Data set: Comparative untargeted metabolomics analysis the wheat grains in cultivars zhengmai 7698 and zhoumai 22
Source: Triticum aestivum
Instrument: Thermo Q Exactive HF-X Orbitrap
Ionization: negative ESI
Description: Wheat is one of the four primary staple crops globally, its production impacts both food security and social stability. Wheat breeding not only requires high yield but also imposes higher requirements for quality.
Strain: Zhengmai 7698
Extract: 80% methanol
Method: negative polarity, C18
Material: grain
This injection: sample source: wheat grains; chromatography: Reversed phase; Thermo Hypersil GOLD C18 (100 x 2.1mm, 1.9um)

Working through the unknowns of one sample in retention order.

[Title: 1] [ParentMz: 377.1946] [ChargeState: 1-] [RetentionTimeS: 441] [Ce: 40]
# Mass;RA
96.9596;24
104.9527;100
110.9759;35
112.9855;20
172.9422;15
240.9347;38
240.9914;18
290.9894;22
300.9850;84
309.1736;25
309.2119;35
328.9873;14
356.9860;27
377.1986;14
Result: The ion is C19H30NaO6-. This ion alone may not settle the call. Much of the strong signal is not assigned to this ion. The spectrum may be mixed.

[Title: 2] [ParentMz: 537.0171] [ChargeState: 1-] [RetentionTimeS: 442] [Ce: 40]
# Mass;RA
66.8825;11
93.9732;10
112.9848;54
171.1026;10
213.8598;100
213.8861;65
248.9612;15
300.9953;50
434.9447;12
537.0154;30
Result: Likely inorganic or metal-containing ion. Estimated probability 0.65. The spectrum may be mixed.

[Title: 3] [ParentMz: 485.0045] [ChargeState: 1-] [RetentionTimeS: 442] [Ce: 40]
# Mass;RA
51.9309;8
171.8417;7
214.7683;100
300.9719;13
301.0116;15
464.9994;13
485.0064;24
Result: Likely inorganic or metal-containing ion. Estimated probability 0.65. The spectrum may be mixed.

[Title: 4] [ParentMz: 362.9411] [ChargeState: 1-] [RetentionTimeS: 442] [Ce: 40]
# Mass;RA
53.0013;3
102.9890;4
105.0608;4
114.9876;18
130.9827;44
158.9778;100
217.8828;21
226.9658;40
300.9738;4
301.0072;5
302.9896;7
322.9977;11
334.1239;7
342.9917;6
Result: Likely inorganic or metal-containing ion. Estimated probability 0.80.

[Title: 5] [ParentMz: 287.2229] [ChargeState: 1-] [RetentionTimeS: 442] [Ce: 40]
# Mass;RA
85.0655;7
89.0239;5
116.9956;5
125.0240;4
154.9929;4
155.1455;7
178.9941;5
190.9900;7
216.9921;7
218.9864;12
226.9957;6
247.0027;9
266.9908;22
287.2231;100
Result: Unknown.

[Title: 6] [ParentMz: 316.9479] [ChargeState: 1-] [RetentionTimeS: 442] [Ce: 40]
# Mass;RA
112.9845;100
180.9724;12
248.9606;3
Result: Likely salt cluster ion: C5HO6F6Na2-. Estimated probability 0.95.

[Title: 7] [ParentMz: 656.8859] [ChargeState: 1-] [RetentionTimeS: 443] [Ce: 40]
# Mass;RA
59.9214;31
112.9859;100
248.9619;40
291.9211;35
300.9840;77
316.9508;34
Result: Likely inorganic or metal-containing ion. Estimated probability 0.80.

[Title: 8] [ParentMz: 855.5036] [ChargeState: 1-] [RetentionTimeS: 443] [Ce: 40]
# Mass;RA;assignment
78.9583;33;O3P-
279.2348;22;
300.9958;100;
310.7956;21;
320.2202;24;
525.5037;20;
Result: A weak lead: PI 34:2, C43H79O13P, [M+Na-2H]-. This ion alone may not settle the call. Estimated probability 0.56.

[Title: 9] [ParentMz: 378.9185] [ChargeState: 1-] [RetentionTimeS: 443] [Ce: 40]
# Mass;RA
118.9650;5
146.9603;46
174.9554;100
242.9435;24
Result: Likely inorganic or metal-containing ion. Estimated probability 0.80.

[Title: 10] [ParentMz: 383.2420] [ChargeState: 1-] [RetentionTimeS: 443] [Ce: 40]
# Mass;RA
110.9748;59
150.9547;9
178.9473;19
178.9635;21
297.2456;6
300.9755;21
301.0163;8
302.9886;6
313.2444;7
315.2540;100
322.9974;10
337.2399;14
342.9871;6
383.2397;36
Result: Ion formula probably C19H36NaO6-. This ion alone may not settle the call. The spectrum may be mixed.

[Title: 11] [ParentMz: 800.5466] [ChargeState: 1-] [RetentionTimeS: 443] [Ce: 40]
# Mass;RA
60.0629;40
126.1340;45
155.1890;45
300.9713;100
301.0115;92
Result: The ion is C43H79NO10P-. This scan alone may not settle the call. Much of the strong signal is not assigned to this ion.

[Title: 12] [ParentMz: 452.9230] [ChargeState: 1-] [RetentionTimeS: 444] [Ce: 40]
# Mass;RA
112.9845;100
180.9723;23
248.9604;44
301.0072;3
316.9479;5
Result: Likely inorganic or metal-containing ion. Estimated probability 0.80.

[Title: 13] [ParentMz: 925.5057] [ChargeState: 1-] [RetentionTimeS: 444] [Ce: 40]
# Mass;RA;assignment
96.9541;12;
126.1375;10;
279.2375;15;
300.9911;100;C5H11NaO11P-
709.3840;30;C32H63NaO13P-
Result: Likely the lipid PI 36:4 (C45H79O13P, [M-H+HCOONa]-). This ion alone may not settle the call. Estimated probability 0.78.

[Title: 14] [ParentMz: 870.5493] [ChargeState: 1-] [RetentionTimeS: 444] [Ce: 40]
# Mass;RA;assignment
63.0692;8;
158.8516;9;
215.0904;100;C10H15O5-
300.9737;21;C10H6O9P-
671.4401;8;
701.3715;9;
Result: A weak lead: PS 38:4, C44H78NO10P, [M+CH3COO]-. Estimated probability 0.52.

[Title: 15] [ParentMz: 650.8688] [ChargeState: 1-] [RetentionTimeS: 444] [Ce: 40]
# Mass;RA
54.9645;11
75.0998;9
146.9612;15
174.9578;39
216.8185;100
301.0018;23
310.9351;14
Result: Likely inorganic or metal-containing ion. Estimated probability 0.65.

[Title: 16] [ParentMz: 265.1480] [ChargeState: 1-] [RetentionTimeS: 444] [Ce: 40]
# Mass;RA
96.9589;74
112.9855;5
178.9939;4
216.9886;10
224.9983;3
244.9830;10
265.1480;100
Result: Candidate ion formulas, none certain: C12H25O4S- 0.41.

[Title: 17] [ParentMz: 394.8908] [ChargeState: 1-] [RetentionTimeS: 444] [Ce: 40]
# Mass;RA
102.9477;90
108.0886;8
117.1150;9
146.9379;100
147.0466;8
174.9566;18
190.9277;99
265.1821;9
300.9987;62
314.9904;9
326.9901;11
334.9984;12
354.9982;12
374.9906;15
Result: Likely inorganic or metal-containing ion. Estimated probability 0.80. The spectrum may be mixed.

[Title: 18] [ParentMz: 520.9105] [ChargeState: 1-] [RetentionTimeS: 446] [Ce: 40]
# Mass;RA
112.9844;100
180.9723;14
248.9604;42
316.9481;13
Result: Likely inorganic or metal-containing ion. Estimated probability 0.80.

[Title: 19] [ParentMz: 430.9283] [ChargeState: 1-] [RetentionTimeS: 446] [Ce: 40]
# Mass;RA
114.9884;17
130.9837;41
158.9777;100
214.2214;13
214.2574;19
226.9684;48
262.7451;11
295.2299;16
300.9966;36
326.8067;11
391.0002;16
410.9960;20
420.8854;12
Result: Likely inorganic or metal-containing ion. Estimated probability 0.80. The spectrum may be mixed.

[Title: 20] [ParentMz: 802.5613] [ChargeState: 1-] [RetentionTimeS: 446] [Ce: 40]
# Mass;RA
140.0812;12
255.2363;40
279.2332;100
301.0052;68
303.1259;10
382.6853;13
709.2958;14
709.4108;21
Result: The ion is C43H81NO10P-.

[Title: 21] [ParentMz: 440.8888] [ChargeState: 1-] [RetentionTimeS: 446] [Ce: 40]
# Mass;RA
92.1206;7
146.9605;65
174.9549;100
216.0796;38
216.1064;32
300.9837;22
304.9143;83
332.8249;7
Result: Candidate ion formulas, none certain: C12H8BrCl2N2O7- 0.15. The spectrum may be mixed.

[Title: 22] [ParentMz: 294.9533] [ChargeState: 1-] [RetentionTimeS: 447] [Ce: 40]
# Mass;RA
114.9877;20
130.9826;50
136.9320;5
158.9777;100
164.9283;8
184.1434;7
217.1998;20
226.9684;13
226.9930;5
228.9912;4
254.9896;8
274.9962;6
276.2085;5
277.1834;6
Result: Likely inorganic or metal-containing ion. Estimated probability 0.80. The spectrum may be mixed.

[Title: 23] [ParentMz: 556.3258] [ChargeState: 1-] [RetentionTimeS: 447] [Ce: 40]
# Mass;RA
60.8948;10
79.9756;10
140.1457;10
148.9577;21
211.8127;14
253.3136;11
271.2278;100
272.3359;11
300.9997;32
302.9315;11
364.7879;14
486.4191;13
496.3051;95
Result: The ion is C25H51NO10P-. This scan alone may not settle the call.

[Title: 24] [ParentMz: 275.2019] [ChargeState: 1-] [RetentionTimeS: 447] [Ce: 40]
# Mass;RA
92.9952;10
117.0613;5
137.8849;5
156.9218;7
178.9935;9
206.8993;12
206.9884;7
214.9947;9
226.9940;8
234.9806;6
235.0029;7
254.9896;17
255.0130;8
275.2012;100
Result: The ion is C18H27O2-. This ion alone may not settle the call. The spectrum may be mixed.

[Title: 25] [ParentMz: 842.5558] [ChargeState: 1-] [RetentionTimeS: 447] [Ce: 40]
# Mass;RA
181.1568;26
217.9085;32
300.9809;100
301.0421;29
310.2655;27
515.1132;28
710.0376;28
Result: Ion formula probably C45H81NO11P-.

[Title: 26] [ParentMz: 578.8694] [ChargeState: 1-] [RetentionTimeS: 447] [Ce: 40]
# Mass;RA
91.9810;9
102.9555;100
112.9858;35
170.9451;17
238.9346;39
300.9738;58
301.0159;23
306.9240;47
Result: Likely inorganic or metal-containing ion. Estimated probability 0.80.

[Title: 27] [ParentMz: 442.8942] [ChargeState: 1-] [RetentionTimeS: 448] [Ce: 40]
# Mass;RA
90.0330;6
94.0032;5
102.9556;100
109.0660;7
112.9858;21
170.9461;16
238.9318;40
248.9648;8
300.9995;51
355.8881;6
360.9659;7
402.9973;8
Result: Likely inorganic or metal-containing ion. Estimated probability 0.80.

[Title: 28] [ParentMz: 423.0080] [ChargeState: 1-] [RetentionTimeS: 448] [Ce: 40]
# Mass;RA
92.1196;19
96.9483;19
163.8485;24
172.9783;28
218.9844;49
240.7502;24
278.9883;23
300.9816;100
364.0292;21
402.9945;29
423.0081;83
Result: Likely inorganic or metal-containing ion. Estimated probability 0.65. The spectrum may be mixed.

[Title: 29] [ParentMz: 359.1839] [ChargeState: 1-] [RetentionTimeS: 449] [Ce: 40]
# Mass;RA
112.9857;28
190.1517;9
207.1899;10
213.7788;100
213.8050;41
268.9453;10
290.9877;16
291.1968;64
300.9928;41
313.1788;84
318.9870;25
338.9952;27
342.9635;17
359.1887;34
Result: Ion formula probably C19H28NaO5-. This ion alone may not settle the call. The spectrum may be mixed.
